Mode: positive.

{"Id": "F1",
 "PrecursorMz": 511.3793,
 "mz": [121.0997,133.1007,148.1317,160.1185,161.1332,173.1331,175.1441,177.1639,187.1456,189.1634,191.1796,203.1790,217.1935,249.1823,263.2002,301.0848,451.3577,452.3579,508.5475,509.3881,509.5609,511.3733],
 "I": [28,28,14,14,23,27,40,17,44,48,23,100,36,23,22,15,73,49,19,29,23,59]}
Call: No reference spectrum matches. No formula scored well. Losses from the precursor: C2H4O2 to 451.3577. By mass alone: 173.1331 C13H17+, 161.1332 C12H17+, 133.1007 C10H13+. Eluted at 476 s.

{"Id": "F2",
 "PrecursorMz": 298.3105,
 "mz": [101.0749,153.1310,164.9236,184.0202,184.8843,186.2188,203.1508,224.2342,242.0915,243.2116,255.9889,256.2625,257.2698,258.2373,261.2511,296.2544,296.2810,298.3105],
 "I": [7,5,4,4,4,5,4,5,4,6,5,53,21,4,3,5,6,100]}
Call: Ion C19H40NO+, likely [M+H]+ of C19H39NO; structure open. Eluted at 473 s.
Annotated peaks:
  256.2625 C16H34NO+ (C3H6 lost)
  298.3105 C19H40NO+ precursor
Possible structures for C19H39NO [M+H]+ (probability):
  Hexadecanoic acid propylamide, CCCCCCCCCCCCCCCC(=O)NCCC, p=0.17
  Palmitoylisopropylamide, CCCCCCCCCCCCCCCC(=O)NC(C)C, p=0.09
  not listed, p=0.74

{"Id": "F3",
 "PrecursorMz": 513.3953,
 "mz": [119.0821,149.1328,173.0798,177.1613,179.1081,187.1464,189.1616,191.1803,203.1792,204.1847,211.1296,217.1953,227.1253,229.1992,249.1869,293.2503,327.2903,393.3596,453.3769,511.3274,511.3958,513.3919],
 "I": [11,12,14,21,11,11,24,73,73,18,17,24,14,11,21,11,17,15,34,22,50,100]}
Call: Composition C33H53O4+; not identified further. Eluted at 477 s.

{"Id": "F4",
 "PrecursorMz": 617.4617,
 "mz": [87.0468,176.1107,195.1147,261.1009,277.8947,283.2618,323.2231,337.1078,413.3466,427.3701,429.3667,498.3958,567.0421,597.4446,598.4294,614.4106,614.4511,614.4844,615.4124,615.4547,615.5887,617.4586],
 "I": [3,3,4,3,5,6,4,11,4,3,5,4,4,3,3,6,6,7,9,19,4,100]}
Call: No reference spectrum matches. No formula scored well. Eluted at 471 s.

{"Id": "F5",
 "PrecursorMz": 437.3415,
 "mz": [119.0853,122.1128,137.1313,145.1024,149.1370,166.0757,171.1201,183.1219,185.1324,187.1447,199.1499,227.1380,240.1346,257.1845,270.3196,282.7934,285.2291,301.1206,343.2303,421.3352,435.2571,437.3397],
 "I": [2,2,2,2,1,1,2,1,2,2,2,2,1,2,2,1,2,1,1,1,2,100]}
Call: Ion formula probably C30H45O2+. Eluted at 478 s.

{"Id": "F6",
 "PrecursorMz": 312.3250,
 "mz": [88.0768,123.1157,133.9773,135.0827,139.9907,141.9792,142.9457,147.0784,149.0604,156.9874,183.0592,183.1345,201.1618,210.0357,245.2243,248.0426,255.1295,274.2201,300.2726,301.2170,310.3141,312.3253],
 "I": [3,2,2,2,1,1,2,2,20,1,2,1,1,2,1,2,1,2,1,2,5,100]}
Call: Composition C20H42NO+; not identified further. This scan alone may not settle the call. Eluted at 481 s.

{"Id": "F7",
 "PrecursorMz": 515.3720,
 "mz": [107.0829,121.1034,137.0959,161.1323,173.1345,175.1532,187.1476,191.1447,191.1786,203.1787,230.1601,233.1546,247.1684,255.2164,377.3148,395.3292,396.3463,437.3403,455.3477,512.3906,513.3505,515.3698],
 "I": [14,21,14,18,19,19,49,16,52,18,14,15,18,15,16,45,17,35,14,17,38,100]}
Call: Composition C32H51O5+; not identified further. Eluted at 468 s.

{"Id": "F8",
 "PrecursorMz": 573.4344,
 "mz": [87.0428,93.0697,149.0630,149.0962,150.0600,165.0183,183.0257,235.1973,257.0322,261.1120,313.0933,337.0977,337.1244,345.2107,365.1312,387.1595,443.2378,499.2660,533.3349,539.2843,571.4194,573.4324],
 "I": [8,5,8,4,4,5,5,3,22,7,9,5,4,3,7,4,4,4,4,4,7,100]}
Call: Ion formula probably C32H61O8+. This scan alone may not settle the call. Eluted at 473 s.

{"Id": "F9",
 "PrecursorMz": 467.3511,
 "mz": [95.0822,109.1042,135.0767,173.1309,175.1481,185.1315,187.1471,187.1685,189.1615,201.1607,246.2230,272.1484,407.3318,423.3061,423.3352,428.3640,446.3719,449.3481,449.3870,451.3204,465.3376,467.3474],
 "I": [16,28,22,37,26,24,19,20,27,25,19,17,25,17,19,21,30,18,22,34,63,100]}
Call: Composition C31H47O3+; not identified further. Eluted at 469 s.

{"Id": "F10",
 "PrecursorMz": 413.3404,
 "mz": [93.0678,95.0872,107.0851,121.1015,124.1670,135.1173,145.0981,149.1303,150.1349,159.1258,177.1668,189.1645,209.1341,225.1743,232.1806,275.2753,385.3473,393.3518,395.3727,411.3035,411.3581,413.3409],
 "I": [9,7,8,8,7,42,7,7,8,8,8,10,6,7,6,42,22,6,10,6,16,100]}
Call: Ion formula probably C28H45O2+. Eluted at 474 s.

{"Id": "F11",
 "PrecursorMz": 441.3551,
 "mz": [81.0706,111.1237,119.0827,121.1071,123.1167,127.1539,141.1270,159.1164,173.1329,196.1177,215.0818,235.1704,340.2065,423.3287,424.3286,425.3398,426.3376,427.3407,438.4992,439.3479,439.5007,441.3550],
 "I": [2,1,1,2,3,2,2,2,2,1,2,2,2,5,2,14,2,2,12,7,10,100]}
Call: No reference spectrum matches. No formula scored well. Losses from the precursor: NH3 to 424.3286. By mass alone: 173.1329 C13H17+, 159.1164 C12H15+, 123.1167 C9H15+, 81.0706 C6H9+. Eluted at 476 s.

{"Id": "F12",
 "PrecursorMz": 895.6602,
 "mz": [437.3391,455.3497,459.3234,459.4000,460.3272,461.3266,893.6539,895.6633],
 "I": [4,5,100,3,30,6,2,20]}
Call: Ion formula probably C60H88NaO4+. Eluted at 479 s.

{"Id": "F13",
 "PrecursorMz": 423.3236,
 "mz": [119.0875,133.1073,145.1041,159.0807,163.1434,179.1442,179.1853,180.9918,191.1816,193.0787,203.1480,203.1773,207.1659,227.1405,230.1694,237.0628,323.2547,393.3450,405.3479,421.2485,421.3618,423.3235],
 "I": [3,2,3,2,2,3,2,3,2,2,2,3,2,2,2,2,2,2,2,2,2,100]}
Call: Composition C27H44NaO2+; not identified further. Another ion of the same compound would help confirm this. Eluted at 482 s.

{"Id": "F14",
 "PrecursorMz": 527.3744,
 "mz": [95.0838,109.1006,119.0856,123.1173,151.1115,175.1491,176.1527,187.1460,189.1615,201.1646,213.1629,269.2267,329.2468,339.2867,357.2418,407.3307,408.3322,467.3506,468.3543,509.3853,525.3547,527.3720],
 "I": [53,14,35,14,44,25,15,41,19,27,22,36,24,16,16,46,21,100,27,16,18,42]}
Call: Ion formula probably C33H51O5+. Eluted at 469 s.

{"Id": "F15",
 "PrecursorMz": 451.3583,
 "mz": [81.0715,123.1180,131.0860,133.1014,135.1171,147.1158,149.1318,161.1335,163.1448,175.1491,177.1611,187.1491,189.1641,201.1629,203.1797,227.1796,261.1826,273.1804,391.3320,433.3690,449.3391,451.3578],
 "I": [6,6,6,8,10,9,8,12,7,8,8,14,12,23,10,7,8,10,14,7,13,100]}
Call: Composition C31H47O2+; not identified further. Eluted at 475 s.

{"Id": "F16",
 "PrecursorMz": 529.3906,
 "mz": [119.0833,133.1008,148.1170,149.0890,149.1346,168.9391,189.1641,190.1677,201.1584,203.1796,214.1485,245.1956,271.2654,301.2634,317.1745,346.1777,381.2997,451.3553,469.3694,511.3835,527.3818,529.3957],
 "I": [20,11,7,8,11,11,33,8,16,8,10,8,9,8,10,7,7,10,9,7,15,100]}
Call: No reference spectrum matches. No formula scored well. Losses from the precursor: C2H4O2 to 469.3694. By mass alone: 133.1008 C10H13+. Eluted at 476 s.

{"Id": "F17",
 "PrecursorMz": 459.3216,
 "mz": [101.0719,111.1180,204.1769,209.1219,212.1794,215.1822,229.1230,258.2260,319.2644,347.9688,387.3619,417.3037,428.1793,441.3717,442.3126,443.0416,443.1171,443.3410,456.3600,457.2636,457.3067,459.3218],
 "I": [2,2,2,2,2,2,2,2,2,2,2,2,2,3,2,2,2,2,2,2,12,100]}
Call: Ion formula probably C27H43N2O4+. Eluted at 478 s.

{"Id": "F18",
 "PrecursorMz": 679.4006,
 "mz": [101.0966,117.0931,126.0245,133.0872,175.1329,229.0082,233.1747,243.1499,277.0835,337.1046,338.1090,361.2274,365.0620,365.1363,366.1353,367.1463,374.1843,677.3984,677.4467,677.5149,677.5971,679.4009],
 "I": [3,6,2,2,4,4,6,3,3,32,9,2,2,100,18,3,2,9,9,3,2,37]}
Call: Ion formula probably C37H59O11+. This scan alone may not settle the call. Eluted at 478 s.
Annotated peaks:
  175.1329 C9H19O3+
  233.1747 C12H25O4+
  365.1363 C22H21O5+
  679.4009 C37H59O11+ precursor

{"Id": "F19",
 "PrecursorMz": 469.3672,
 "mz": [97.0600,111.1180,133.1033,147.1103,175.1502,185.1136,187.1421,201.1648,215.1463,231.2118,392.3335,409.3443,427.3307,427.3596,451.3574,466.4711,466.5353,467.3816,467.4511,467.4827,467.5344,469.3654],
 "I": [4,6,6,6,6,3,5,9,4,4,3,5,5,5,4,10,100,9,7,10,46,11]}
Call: Ion formula probably C31H49O3+. Much of the strong signal is not assigned to this ion. Eluted at 477 s.

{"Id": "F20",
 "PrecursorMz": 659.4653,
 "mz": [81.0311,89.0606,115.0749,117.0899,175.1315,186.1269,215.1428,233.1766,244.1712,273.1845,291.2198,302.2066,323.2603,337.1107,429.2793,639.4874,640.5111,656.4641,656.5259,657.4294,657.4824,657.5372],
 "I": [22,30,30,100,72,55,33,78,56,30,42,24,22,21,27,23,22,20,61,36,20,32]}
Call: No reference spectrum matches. No formula scored well. Eluted at 470 s.

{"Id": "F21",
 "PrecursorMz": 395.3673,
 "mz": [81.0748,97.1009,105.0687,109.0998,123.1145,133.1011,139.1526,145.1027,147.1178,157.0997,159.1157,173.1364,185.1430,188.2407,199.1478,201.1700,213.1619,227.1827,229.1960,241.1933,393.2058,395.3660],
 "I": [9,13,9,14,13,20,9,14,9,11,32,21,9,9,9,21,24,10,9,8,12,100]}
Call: Ion formula probably C29H47+. Eluted at 470 s.

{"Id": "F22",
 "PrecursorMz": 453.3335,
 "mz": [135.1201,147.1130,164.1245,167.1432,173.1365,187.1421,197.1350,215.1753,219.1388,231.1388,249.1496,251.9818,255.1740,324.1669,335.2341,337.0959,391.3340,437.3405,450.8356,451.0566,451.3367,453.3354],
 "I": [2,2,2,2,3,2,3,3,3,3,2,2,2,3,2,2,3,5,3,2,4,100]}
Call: Ion formula probably C30H45O3+. This scan alone may not settle the call. Eluted at 474 s.

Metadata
Sample origin: Homo sapiens
Instrument: maXis
This injection: material: feces
Study: Danone fermentation study
